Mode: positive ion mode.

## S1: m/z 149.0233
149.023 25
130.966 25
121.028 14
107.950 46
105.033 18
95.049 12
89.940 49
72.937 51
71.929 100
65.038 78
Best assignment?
Tentative composition C8H5O3+. Some main peaks are unassigned, so the spectrum may be mixed. The spectrum may be mixed. RT 0.3 min. Collision energy 35.

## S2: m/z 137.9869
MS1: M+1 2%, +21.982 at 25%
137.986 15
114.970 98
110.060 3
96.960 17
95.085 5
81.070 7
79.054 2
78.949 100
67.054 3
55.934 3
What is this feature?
No formula scored well. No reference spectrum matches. RT 0.7 min. Collision energy 35.

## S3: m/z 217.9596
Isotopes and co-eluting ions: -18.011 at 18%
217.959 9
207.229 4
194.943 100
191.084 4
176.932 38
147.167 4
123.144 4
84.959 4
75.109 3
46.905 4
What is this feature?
Reads as inorganic or metal-containing ion. Confidence 0.65. RT 0.8 min. Collision energy 35.

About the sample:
Sample origin: Homo sapiens
MS platform: Thermo Orbitrap Fusion Lumos Tribrid
This injection: clinical group: leukemia, long-term responder to CD19 CAR T therapy; treatment: CD19 CAR T cell therapy; method: reversed-phase positive; time: day 28 after CAR T infusion; material: bone marrow serum; sample source: Bone marrow serum
Title: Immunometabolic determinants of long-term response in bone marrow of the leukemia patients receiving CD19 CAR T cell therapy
